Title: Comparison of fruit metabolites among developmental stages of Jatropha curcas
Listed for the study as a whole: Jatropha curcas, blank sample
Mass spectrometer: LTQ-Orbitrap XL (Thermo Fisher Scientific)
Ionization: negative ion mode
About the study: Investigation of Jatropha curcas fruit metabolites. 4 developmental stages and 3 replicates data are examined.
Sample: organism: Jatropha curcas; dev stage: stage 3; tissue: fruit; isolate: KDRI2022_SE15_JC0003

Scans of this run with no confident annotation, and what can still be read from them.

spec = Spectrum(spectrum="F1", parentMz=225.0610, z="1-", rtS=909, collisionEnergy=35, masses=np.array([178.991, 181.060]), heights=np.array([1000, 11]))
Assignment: Best ion formula, uncertain: C7H13O8-. Another ion of the same compound would help confirm this. Some main peaks are unassigned, so the spectrum may be mixed.

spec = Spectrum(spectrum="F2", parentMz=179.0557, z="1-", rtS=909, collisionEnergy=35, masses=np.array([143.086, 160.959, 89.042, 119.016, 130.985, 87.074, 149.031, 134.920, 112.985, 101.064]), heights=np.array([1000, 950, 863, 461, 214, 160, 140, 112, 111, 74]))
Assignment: Best ion formula, uncertain: C6H11O6-. This scan alone may not settle the call. Some main peaks are unassigned, so the spectrum may be mixed.

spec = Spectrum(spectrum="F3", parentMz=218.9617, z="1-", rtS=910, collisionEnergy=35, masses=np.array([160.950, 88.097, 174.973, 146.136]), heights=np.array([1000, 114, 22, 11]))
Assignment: Reads as inorganic or metal-containing ion.

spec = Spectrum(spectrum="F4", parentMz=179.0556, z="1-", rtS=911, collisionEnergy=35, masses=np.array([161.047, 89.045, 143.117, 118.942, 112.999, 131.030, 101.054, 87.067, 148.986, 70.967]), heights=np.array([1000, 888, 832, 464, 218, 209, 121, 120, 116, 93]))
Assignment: Best ion formula, uncertain: C6H11O6-. This scan alone may not settle the call.

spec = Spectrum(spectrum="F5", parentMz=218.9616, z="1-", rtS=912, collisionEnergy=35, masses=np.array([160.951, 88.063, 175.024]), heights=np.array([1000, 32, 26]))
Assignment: Ion formula C8H5Cl2O3-; adduct and structure open. This scan alone may not settle the call. Some main peaks are unassigned, so the spectrum may be mixed.

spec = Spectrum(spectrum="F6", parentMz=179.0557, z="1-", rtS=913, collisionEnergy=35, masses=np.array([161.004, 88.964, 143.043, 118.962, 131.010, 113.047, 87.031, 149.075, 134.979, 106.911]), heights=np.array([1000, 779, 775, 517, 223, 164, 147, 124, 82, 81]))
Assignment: Best ion formula, uncertain: C6H11O6-. This scan alone may not settle the call. Some main peaks are unassigned, so the spectrum may be mixed.

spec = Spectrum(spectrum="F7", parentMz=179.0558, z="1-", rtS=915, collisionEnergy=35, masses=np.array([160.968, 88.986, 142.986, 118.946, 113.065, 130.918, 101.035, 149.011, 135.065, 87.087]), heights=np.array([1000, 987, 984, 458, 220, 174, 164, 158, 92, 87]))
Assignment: Best ion formula, uncertain: C6H11O6-. This scan alone may not settle the call. Some main peaks are unassigned, so the spectrum may be mixed.

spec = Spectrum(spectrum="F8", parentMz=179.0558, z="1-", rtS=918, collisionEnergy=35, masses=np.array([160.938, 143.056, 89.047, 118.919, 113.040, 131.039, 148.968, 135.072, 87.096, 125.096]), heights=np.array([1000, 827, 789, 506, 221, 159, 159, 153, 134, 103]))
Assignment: Best ion formula, uncertain: C6H11O6-. This scan alone may not settle the call. Some main peaks are unassigned, so the spectrum may be mixed.

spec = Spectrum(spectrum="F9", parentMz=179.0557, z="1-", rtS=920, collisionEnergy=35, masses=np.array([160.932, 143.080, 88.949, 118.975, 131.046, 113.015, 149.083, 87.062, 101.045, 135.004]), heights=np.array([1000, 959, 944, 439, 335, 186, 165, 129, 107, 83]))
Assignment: Best ion formula, uncertain: C6H11O6-. This scan alone may not settle the call. Some main peaks are unassigned, so the spectrum may be mixed.

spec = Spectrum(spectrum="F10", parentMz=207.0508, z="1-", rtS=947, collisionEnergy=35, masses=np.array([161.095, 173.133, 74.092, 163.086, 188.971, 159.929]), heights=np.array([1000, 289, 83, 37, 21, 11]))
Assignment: Best ion formula, uncertain: C11H11O2S-. May be an in-source fragment. Some main peaks are unassigned, so the spectrum may be mixed.

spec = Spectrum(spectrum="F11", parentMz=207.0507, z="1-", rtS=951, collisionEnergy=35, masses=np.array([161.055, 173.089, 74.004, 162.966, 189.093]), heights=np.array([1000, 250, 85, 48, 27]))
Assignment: Best ion formula, uncertain: C11H11O2S-. May be an in-source fragment. Some main peaks are unassigned, so the spectrum may be mixed.

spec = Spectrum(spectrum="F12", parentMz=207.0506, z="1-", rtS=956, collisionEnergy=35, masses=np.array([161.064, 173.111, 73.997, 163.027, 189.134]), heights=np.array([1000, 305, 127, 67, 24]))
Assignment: Best ion formula, uncertain: C7H11O7-. Another ion of the same compound would help confirm this. Some main peaks are unassigned, so the spectrum may be mixed.

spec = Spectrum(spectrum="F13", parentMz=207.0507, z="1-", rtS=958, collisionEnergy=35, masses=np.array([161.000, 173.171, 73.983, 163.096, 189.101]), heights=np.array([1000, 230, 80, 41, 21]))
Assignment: Best ion formula, uncertain: C7H11O7-. Another ion of the same compound would help confirm this. Some main peaks are unassigned, so the spectrum may be mixed.

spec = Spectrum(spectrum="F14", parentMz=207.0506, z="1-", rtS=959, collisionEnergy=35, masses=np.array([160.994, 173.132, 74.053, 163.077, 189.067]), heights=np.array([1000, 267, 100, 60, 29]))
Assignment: Best ion formula, uncertain: C7H11O7-. Another ion of the same compound would help confirm this. Some main peaks are unassigned, so the spectrum may be mixed.

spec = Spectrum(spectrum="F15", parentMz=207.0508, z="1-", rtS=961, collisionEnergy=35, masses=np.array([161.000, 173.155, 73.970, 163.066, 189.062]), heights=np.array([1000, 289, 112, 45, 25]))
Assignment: Best ion formula, uncertain: C7H11O7-. Another ion of the same compound would help confirm this. Some main peaks are unassigned, so the spectrum may be mixed.

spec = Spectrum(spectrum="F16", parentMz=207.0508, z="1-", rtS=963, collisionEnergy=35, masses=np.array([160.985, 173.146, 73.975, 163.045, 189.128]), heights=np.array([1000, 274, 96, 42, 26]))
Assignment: Best ion formula, uncertain: C7H11O7-. Another ion of the same compound would help confirm this. Some main peaks are unassigned, so the spectrum may be mixed.

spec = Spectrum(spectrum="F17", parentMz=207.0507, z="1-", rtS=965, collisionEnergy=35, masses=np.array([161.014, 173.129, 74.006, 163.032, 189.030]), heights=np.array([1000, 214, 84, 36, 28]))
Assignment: Best ion formula, uncertain: C7H11O7-. Another ion of the same compound would help confirm this. Some main peaks are unassigned, so the spectrum may be mixed.

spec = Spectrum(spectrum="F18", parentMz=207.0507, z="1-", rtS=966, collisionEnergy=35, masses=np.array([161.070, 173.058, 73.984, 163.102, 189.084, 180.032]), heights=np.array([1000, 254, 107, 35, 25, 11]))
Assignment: Best ion formula, uncertain: C7H11O7-. Another ion of the same compound would help confirm this. Some main peaks are unassigned, so the spectrum may be mixed.

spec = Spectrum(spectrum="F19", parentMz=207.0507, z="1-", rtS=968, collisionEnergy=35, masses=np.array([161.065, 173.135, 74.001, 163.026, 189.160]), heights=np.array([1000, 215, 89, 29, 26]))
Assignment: Best ion formula, uncertain: C7H11O7-. Another ion of the same compound would help confirm this. Some main peaks are unassigned, so the spectrum may be mixed.

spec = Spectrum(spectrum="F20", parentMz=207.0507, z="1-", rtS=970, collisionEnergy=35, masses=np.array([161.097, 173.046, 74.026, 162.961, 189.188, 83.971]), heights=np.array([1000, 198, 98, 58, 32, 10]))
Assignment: Best ion formula, uncertain: C7H11O7-. Another ion of the same compound would help confirm this. Some main peaks are unassigned, so the spectrum may be mixed.

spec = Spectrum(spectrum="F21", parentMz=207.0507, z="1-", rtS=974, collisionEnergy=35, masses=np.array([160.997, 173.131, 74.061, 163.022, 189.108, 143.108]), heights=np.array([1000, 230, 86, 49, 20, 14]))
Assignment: Best ion formula, uncertain: C7H11O7-. Another ion of the same compound would help confirm this. Some main peaks are unassigned, so the spectrum may be mixed.

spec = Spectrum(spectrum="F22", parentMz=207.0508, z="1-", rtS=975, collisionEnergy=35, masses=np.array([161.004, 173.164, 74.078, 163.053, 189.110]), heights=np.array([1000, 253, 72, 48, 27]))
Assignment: Best ion formula, uncertain: C7H11O7-. Another ion of the same compound would help confirm this. Some main peaks are unassigned, so the spectrum may be mixed.

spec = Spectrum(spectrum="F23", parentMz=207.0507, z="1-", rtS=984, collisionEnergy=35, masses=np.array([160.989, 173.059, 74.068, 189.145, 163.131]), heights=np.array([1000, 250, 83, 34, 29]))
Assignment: Best ion formula, uncertain: C7H11O7-. Another ion of the same compound would help confirm this. Some main peaks are unassigned, so the spectrum may be mixed.

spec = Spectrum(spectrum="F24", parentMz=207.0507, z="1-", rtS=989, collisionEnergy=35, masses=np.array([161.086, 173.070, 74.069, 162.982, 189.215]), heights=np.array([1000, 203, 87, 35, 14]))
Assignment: Best ion formula, uncertain: C7H11O7-. Another ion of the same compound would help confirm this. Some main peaks are unassigned, so the spectrum may be mixed.

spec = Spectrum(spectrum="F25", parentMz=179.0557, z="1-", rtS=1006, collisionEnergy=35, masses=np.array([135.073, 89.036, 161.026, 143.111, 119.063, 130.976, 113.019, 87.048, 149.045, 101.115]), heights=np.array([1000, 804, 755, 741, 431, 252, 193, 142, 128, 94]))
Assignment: Best ion formula, uncertain: C6H11O6-. Another ion of the same compound would help confirm this. Some main peaks are unassigned, so the spectrum may be mixed.

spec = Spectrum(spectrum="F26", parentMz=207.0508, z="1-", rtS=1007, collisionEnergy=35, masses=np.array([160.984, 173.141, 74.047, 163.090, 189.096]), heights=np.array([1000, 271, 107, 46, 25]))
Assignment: Best ion formula, uncertain: C7H11O7-. Another ion of the same compound would help confirm this. Some main peaks are unassigned, so the spectrum may be mixed.

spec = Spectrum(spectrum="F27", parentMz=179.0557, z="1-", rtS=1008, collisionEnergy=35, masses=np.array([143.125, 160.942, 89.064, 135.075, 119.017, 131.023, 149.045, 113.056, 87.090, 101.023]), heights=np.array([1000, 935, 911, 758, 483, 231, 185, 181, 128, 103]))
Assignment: Best ion formula, uncertain: C6H11O6-. Another ion of the same compound would help confirm this. Some main peaks are unassigned, so the spectrum may be mixed.

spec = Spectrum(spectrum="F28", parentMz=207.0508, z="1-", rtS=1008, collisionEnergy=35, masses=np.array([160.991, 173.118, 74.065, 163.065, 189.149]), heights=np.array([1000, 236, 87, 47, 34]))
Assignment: Best ion formula, uncertain: C7H11O7-. Another ion of the same compound would help confirm this. Some main peaks are unassigned, so the spectrum may be mixed.

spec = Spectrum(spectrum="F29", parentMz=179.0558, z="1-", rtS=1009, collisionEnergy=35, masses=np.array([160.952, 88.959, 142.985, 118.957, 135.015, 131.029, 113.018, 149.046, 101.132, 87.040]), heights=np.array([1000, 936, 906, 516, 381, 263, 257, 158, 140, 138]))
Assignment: Best ion formula, uncertain: C6H11O6-. Another ion of the same compound would help confirm this. Some main peaks are unassigned, so the spectrum may be mixed.

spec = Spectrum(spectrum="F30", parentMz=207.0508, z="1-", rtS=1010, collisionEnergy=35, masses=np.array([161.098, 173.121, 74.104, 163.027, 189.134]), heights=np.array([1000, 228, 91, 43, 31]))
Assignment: Best ion formula, uncertain: C7H11O7-. Another ion of the same compound would help confirm this. Some main peaks are unassigned, so the spectrum may be mixed.

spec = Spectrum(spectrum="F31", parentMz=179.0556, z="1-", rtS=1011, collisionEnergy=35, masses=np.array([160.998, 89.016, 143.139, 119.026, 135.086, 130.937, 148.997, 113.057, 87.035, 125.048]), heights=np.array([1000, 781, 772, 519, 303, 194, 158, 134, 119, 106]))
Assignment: Best ion formula, uncertain: C6H11O6-. Another ion of the same compound would help confirm this. Some main peaks are unassigned, so the spectrum may be mixed.

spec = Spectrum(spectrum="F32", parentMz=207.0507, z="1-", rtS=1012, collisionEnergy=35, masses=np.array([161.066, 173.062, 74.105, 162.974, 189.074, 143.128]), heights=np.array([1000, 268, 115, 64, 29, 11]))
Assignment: Best ion formula, uncertain: C7H11O7-. Another ion of the same compound would help confirm this. Some main peaks are unassigned, so the spectrum may be mixed.

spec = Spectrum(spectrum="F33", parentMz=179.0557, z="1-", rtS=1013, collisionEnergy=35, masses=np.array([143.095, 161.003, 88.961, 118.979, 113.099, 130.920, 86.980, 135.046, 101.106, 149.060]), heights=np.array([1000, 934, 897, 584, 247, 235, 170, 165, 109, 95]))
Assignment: Best ion formula, uncertain: C6H11O6-. Another ion of the same compound would help confirm this. Some main peaks are unassigned, so the spectrum may be mixed.

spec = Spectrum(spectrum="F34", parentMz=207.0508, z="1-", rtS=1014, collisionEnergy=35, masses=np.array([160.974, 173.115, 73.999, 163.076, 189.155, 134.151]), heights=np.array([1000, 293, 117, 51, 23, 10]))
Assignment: Best ion formula, uncertain: C7H11O7-. Another ion of the same compound would help confirm this. Some main peaks are unassigned, so the spectrum may be mixed.
